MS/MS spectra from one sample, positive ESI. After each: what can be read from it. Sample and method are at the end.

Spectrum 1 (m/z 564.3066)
m/z:104.107 intensity:100 annotation:C5H14NO+, m/z:505.231 intensity:79 annotation:C25H39NaO7P+, m/z:564.305 intensity:58 annotation:C28H48NNaO7P+ (precursor), m/z:86.096 intensity:13 annotation:C5H12N+, m/z:506.234 intensity:9, m/z:146.981 intensity:4 annotation:C2H5NaO4P+
Tentatively the lipid LPC 20:5 (C28H48NO7P, [M+Na]+).

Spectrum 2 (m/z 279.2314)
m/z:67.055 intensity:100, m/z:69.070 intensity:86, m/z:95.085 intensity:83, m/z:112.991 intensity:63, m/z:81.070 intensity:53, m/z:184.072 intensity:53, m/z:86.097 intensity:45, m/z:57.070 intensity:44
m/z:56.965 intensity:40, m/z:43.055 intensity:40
Fragments with one fitting formula: 95.085 C7H11+, 86.097 C5H12N+, 81.070 C6H9+, 69.070 C5H9+, 57.070 C4H9+, 43.055 C3H7+.

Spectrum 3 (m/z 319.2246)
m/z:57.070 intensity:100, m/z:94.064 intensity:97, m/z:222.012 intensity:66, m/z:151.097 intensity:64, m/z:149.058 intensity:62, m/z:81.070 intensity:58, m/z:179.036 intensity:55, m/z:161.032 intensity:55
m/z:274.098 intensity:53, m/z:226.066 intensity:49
Fragments with one fitting formula: 94.064 C6H8N+, 81.070 C6H9+, 57.070 C4H9+.

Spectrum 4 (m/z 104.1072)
m/z:60.081 intensity:100 annotation:C3H10N+, m/z:45.034 intensity:38 annotation:C2H5O+, m/z:104.106 intensity:17 annotation:C5H14NO+ (precursor), m/z:58.066 intensity:14 annotation:C3H8N+, m/z:45.058 intensity:11, m/z:77.038 intensity:10, m/z:43.985 intensity:6, m/z:73.938 intensity:5
m/z:59.075 intensity:5, m/z:55.935 intensity:5
Ion formula probably C5H14NO+. The call may need more than this one scan.

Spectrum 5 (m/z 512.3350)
m/z:104.107 intensity:100 annotation:C5H14NO+, m/z:512.333 intensity:77 annotation:C24H51NO8P+ (precursor), m/z:184.073 intensity:51 annotation:C5H15NO4P+, m/z:494.326 intensity:9, m/z:86.096 intensity:7 annotation:C5H12N+, m/z:124.998 intensity:3, m/z:495.327 intensity:3
Tentatively the lipid LPC 16:0;O (C24H50NO8P, [M+H]+).

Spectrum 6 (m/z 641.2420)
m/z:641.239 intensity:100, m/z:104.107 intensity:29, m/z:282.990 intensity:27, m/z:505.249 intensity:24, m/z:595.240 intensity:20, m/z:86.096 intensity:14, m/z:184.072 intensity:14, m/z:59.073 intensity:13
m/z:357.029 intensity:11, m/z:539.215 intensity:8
Fragments with one fitting formula: 104.107 C5H14NO+, 86.096 C5H12N+. Often a marker: 104.107 (choline); isomers are possible.

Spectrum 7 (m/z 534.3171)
m/z:104.107 intensity:100 annotation:C5H14NO+, m/z:475.241 intensity:87 annotation:C21H41NaO8P+, m/z:534.314 intensity:67 annotation:C24H50NNaO8P+ (precursor), m/z:86.096 intensity:9 annotation:C5H12N+, m/z:476.246 intensity:9, m/z:146.980 intensity:3, m/z:105.112 intensity:3
Tentatively the lipid LPC 16:0;O (C24H50NO8P, [M+Na]+).

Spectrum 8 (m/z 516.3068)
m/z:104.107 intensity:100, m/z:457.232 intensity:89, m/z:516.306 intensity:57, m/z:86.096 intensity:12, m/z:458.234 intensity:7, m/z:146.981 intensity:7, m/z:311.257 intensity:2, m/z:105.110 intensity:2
Neutral losses: C3H9N to 457.232. Fragments with one fitting formula: 104.107 C5H14NO+, 86.096 C5H12N+. Often a marker: 104.107 (choline); isomers are possible. Formula candidates: C24H48NNaO7P+ (score 0.46, explains 87%); C28H42N3O6+ (score 0.28, explains 78%). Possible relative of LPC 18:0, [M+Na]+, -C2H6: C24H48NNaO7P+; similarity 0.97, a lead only.

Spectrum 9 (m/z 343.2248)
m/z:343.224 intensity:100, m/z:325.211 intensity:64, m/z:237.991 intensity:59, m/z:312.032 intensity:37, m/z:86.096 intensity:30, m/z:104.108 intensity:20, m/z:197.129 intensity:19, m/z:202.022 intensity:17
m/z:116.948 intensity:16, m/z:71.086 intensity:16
Fragments with one fitting formula: 86.096 C5H12N+. Often a marker: 86.096 (leucine or isoleucine immonium); isomers are possible.

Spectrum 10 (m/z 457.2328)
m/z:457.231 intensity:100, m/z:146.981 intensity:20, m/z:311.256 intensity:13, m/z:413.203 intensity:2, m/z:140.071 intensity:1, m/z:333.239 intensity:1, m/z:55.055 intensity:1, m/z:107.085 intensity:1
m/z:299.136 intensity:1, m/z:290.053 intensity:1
Fragments with one fitting formula: 140.071 C7H10NO2+, 107.085 C8H11+. Formula candidates: C21H39NaO7P+ (score 0.20, explains 72%).

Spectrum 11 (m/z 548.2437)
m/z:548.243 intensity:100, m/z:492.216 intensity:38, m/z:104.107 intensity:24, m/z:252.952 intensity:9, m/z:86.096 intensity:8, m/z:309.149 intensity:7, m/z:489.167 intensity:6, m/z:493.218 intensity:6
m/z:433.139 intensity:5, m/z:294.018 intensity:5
Fragments with one fitting formula: 104.107 C5H14NO+, 86.096 C5H12N+. Often a marker: 104.107 (choline), 86.096 (leucine or isoleucine immonium); isomers are possible.

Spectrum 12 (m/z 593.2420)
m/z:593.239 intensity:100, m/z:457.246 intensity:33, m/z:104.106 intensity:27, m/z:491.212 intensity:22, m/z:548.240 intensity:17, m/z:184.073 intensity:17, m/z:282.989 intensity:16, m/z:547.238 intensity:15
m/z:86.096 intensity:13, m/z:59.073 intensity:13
Fragments with one fitting formula: 104.106 C5H14NO+, 86.096 C5H12N+. Often a marker: 104.106 (choline); isomers are possible.

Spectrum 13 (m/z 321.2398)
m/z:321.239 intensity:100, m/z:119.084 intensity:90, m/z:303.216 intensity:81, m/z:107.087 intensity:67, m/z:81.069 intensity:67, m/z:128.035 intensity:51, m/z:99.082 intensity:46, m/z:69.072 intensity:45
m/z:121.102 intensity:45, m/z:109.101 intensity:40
Ion formula probably C18H34NaO3+. The call may need more than this one scan.

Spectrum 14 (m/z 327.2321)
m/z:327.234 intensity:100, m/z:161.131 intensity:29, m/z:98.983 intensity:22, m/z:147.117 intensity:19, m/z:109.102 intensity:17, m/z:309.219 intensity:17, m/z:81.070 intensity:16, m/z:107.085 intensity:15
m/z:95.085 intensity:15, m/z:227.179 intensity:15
Fragments with one fitting formula: 161.131 C12H17+, 147.117 C11H15+, 95.085 C7H11+, 81.070 C6H9+.

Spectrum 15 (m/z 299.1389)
m/z:299.138 intensity:100 annotation:C17H19N2O3+ (precursor), m/z:271.144 intensity:22 annotation:C16H19N2O2+, m/z:69.070 intensity:14 annotation:C5H9+, m/z:81.070 intensity:9 annotation:C6H9+, m/z:257.126 intensity:9, m/z:284.113 intensity:8, m/z:212.129 intensity:7, m/z:83.086 intensity:7 annotation:C6H11+
m/z:225.103 intensity:7 annotation:C14H13N2O+, m/z:95.085 intensity:6 annotation:C7H11+
Ion formula probably C17H19N2O3+.

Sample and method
Source: Homo sapiens
Mass spectrometer: 6545 Q-TOF LC/MS
Title: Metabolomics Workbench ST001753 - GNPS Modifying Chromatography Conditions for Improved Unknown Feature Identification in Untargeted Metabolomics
Tags: GNPS
Repository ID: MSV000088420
